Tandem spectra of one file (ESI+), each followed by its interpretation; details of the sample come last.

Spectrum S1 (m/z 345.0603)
[137.0240,333]  [163.0748,242]  [256.0352,293]  [273.0392,641][C14H9O6+ (loss of C3H4O2)]  [301.0361,498]  [302.0395,576]  [329.0256,493]  [330.0361,10000][C16H10O8+•]  [331.0406,1614]  [345.0612,4131][C17H13O8+ (precursor)]
Interpretation: C17H13O8+; most likely C17H12O8 as [M+H]+. No structure assigned. Class: Flavonoids. A better scan would help confirm this. Eluted at 4.8 min.
Chance of each structure for C17H12O8 [M+H]+: 5,3',4'-Trihydroxy-3-methoxy-6,7-methylenedioxyflavone, COc1c(-c2ccc(O)c(O)c2)oc2cc3c(c(O)c2c1=O)OCO3, p=0.43 | Wharangin, COc1c(-c2ccc(O)c(O)c2)oc2c3c(cc(O)c2c1=O)OCO3, p=0.05 | other, p=0.52

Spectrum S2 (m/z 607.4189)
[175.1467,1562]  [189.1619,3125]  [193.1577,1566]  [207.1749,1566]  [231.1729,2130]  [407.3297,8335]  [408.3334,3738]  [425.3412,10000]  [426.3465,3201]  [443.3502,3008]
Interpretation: The ion is C35H59O8+. Eluted at 5.3 min.

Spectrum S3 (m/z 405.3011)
[93.0726,344]  [95.0882,396]  [109.0652,351]  [115.0792,344]  [123.0822,1304]  [135.1192,334]  [151.0755,10000][C9H11O2+]  [152.0792,1105]  [191.1084,1252]  [277.1779,416]
Interpretation: Tentative composition C25H41O4+. A better scan would help confirm this. Eluted at 7.6 min.
Chance of each structure for C25H40O4 [M+H]+: 11'-Carboxy-gamma-chromanol, Cc1c(O)cc2c(c1C)OC(C)(CCCC(C)CCCC(C)CCC(=O)O)CC2, p=0.37 | other, p=0.63

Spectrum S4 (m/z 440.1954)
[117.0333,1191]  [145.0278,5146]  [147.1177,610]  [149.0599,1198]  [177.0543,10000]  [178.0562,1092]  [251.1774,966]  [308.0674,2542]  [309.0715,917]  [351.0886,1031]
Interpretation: Small ions: 147.1177 C11H15+. Eluted at 4.8 min.

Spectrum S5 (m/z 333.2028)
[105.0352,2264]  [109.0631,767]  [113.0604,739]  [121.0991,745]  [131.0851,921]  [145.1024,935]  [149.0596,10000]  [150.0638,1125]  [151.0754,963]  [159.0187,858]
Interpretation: Small ions: 131.0851 C10H11+, 113.0604 C6H9O2+. Eluted at 5.1 min.

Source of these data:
Species: Homo sapiens
Instrument: maXis
Study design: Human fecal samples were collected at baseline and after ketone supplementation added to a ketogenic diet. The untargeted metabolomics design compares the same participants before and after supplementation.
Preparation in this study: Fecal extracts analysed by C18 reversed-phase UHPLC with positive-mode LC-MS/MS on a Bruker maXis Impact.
Material: feces
Method: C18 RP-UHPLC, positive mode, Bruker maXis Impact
Time: baseline
Treatment: baseline before ketone supplementation
Study: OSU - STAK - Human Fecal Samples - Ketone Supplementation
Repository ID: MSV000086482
